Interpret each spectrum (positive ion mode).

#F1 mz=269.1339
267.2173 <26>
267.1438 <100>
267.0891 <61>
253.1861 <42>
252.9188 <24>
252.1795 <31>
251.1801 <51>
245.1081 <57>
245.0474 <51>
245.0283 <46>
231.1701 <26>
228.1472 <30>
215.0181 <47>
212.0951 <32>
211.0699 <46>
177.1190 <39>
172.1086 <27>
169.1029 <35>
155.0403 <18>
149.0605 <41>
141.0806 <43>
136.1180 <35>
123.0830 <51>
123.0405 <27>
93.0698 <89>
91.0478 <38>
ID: Ion formula C12H22NaO5+; adduct and structure open. Another ion of the same compound would help confirm this. RT = 4.8 min

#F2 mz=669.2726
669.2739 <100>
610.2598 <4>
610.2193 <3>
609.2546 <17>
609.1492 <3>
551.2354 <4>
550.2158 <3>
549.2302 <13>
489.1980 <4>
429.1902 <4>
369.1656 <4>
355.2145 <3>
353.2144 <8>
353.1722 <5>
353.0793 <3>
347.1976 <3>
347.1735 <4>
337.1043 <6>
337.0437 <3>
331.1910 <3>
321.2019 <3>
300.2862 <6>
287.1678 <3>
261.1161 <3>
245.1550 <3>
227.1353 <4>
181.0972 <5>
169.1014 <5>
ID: Neutral losses: C2H4O2 to 609.2546. No confident formula. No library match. RT = 4.8 min

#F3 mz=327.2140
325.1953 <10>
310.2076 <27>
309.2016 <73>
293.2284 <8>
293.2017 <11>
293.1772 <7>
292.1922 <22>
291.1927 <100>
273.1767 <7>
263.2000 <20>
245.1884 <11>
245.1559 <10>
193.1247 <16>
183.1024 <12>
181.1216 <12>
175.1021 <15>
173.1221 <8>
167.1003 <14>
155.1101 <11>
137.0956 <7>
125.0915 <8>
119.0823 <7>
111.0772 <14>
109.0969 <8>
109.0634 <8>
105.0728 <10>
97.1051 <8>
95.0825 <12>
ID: Ion formula C18H31O5+; adduct and structure open. A better scan would help confirm this. RT = 4.8 min

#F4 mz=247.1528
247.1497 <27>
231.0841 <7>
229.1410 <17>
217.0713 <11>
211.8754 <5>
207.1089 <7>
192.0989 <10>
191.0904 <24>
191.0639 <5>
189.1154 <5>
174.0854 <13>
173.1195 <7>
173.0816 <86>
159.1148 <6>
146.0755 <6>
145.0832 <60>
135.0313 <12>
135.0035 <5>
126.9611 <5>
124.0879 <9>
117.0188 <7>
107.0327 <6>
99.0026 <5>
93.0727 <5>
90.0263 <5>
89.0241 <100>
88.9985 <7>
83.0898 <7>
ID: [M+H]+ of C12H22O5, probably dibutyl (s)-malate, CCCCOC(=O)CC(O)C(=O)OCCCC. Estimated probability 0.71. RT = 4.9 min.
Peak assignments: 229.1410 C12H21O4+ (H2O lost); 191.0904 C8H15O5+ (C4H8 lost); 173.0816 C8H13O4+ (C4H10O lost); 117.0188 C4H5O4+; 107.0327 C3H7O4+; 89.0241 C3H5O3+
Candidates for C12H22O5 [M+H]+, with the chance of each: 71% dibutyl (s)-malate, CCCCOC(=O)CC(O)C(=O)OCCCC; 29% not listed

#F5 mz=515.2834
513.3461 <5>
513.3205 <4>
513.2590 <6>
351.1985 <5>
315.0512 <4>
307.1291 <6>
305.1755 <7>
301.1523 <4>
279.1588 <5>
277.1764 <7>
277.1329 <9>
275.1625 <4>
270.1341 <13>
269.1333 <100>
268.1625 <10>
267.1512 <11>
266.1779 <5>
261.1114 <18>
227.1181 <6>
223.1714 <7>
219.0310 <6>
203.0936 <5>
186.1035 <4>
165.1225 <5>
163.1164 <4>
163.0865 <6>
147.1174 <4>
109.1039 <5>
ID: [2M+Na]+ of C12H22O5, probably dibutyl (s)-malate, CCCCOC(=O)CC(O)C(=O)OCCCC. Another ion of the same compound would help confirm this. Estimated probability 0.70. RT = 4.9 min.
Peak assignments: 351.1985 C16H31O8+; 305.1755 C16H26NaO4+; 301.1523 C11H25O9+; 277.1764 C15H26NaO3+; 223.1714 C14H23O2+; 219.0310 C11H7O5+; 203.0936 C9H15O5+; 147.1174 C11H15+

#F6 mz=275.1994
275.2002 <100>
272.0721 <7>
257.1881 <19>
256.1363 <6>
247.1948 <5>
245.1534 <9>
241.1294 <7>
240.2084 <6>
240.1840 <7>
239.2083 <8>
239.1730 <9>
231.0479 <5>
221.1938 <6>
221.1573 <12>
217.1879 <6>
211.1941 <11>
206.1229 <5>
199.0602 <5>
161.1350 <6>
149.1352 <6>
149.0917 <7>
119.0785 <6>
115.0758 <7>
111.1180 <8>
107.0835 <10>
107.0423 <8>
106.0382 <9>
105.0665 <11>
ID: Best ion formula, uncertain: C18H27O2+. A better scan would help confirm this. RT = 4.9 min

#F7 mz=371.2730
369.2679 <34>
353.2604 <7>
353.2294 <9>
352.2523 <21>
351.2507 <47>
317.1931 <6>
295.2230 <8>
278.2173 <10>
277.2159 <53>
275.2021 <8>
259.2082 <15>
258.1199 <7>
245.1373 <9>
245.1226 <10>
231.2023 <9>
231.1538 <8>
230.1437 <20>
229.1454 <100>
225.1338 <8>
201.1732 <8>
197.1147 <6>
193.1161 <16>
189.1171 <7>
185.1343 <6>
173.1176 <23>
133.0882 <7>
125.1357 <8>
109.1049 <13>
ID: No confident formula. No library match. RT = 4.9 min

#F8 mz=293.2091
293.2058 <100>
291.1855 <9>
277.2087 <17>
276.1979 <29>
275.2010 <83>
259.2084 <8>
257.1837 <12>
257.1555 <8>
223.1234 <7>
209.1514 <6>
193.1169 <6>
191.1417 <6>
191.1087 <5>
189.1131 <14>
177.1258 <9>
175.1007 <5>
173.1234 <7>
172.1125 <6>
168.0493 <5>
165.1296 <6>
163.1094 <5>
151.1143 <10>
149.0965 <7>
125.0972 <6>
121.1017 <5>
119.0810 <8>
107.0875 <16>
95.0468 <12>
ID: Neutral losses: H2O to 275.2010. Low-mass fragments fit 121.1017 C9H13+. No confident formula. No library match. RT = 4.9 min

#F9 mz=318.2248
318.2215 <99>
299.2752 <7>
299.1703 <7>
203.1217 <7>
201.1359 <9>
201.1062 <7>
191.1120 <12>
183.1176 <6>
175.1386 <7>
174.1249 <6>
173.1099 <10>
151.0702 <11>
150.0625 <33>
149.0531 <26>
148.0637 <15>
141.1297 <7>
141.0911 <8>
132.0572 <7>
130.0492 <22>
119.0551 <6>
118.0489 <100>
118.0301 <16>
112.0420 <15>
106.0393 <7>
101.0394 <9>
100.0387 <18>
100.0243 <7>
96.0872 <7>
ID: Low-mass fragments fit 118.0489 C4H8NO3+. No confident formula. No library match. RT = 4.9 min

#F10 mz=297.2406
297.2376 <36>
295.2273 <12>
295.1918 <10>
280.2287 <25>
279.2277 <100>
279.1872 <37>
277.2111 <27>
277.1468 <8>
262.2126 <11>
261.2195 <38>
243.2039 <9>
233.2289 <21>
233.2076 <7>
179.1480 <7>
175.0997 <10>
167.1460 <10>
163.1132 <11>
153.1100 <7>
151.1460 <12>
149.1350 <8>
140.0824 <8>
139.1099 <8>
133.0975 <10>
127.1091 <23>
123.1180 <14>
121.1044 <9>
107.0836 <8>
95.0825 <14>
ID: Best ion formula, uncertain: C18H33O3+. RT = 4.9 min

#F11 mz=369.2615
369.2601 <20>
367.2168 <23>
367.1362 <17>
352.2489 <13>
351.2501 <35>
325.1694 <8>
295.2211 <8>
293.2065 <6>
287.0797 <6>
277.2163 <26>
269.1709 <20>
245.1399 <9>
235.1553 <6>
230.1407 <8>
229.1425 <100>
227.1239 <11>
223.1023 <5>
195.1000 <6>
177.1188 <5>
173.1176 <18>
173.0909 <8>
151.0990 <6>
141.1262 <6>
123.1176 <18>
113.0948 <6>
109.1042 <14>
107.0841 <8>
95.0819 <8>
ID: Best ion formula, uncertain: C21H37O5+. Estimated probability 0.81. RT = 4.9 min.
Peak assignments: 369.2601 C21H37O5+ (precursor); 351.2501 C21H35O4+ (H2O lost); 277.2163 C18H29O2+ (C3H8O3 lost); 245.1399 C12H21O5+; 235.1553 C11H23O5+; 229.1425 C12H21O4+; 195.1000 C11H15O3+; 173.1176 C9H17O3+; 141.1262 C9H17O+; 123.1176 C9H15+; 113.0948 C7H13O+; 107.0841 C8H11+

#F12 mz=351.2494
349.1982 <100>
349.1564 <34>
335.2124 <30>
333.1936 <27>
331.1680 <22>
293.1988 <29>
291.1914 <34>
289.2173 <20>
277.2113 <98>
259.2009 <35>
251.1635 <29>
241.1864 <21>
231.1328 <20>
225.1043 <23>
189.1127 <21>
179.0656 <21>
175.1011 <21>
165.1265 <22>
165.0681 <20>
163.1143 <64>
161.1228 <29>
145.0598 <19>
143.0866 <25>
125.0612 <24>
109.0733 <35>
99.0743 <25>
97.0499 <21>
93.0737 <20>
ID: Low-mass fragments fit 145.0598 C5H9N2O3+, 125.0612 C7H9O2+. No confident formula. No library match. RT = 4.9 min

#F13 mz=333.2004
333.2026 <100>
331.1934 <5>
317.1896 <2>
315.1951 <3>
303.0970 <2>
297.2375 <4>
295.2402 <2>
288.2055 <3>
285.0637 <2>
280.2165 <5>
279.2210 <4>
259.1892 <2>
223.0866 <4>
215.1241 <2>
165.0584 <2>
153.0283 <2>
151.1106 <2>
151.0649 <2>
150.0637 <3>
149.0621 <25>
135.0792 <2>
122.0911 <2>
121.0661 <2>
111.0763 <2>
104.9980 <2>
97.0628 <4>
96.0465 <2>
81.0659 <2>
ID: Best ion formula, uncertain: C18H30NaO4+. Another ion of the same compound would help confirm this. RT = 4.9 min

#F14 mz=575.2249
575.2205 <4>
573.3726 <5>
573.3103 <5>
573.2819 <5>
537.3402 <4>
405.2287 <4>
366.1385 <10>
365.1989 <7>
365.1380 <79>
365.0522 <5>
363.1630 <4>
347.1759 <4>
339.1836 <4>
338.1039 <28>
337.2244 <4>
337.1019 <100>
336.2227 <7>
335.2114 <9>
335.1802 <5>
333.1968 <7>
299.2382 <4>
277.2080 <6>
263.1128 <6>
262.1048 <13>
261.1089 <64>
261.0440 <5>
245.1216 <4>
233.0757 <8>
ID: Ion C31H36NaO9+, likely [M+Na]+ of C31H36O9; structure open. A better scan would help confirm this. Estimated probability 0.74. RT = 5.0 min.
Peak assignments: 575.2205 C31H36NaO9+ (precursor); 365.1989 C20H29O6+; 339.1836 C18H27O6+; 337.1019 C18H18NaO5+; 299.2382 C21H31O+; 261.1089 C13H18NaO4+

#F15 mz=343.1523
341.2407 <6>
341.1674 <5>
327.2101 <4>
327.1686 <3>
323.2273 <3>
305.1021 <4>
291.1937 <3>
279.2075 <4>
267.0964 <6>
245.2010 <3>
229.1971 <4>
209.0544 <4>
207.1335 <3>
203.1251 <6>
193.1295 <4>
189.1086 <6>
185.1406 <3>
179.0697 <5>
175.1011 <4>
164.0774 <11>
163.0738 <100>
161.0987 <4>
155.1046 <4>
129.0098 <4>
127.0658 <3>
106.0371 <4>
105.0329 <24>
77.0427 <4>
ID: Tentatively Di(propylene glycol) dibenzoate, CC(COCC(C)OC(=O)c1ccccc1)OC(=O)c1ccccc1 (C20H22O5, [M+H]+). Estimated probability 0.52. RT = 5.0 min.
Peak assignments: 179.0697 C10H11O3+; 163.0738 C10H11O2+; 105.0329 C7H5O+
Candidates for C20H22O5 [M+H]+, with the chance of each: 52% Di(propylene glycol) dibenzoate, CC(COCC(C)OC(=O)c1ccccc1)OC(=O)c1ccccc1; 8% 2-(2-benzoyloxypropoxy)propyl benzoate, CC(COC(=O)c1ccccc1)OCC(C)OC(=O)c1ccccc1; 5% 3-(3-benzoyloxypropoxy)propyl benzoate, O=C(OCCCOCCCOC(=O)c1ccccc1)c1ccccc1; 35% not listed

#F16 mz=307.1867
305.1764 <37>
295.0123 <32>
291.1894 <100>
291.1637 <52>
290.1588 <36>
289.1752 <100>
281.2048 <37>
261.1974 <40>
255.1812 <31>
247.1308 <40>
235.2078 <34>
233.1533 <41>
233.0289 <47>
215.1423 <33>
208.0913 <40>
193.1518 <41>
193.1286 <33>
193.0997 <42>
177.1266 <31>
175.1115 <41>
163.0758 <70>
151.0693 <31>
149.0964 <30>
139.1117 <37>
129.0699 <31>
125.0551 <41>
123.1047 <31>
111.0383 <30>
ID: Best ion formula, uncertain: C18H27O4+. A better scan would help confirm this. RT = 5.0 min

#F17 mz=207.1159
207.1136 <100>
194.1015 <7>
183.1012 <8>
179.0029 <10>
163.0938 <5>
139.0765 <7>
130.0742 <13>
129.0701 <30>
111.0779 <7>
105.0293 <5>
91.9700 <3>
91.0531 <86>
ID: Neutral losses: C6H6 to 129.0701. Formula candidates: C16H15+ (38% of fragment height). If C16H15+: fragments: 129.0701 C10H9+, 91.0531 C7H7+. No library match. RT = 5.0 min

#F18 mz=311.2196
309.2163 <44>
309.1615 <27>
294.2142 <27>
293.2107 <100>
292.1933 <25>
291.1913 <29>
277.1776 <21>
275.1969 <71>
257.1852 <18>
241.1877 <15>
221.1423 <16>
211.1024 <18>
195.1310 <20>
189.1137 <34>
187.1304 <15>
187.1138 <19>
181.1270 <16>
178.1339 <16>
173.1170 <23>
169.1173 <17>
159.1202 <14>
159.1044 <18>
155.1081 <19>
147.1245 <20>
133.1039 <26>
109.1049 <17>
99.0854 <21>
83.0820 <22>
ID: Best ion formula, uncertain: C18H31O4+. A better scan would help confirm this. Some main peaks are unassigned, so the spectrum may be mixed. RT = 5.0 min

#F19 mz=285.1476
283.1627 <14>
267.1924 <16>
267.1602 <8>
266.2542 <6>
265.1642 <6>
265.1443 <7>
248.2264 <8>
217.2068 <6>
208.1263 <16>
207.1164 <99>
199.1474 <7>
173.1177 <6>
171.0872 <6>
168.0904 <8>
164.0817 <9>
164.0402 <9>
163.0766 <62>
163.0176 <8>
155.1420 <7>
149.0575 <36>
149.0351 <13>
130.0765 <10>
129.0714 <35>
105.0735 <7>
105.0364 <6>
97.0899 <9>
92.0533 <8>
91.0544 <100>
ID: Best ion formula, uncertain: C18H21O3+. Estimated probability 0.68. RT = 5.0 min.
Peak assignments: 207.1164 C16H15+ (C2H6O3 lost); 199.1474 C15H19+ (C3H2O3 lost); 163.0766 C10H11O2+; 129.0714 C10H9+; 91.0544 C7H7+
Candidates for C18H20O3 [M+H]+, with the chance of each: 20% 3-Hydroxy-1,4-diphenylbutan-2-yl-acetate, CC(=O)OC(Cc1ccccc1)C(O)Cc1ccccc1; 4% COC(=O)C1=CCCC2CC(Cc3ccccc3)C3OC123; 3% C=CC1(O)C(OC)=CC2C(=O)C1C(c1ccccc1)C2C; 73% not listed

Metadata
Organism or sample type: Homo sapiens
Instrument: maXis
Clinical group: deceased
Material: skin swab
Extract: 80% methanol
Method: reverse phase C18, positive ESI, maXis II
Treatment: decomposition of donor body outdoors
Data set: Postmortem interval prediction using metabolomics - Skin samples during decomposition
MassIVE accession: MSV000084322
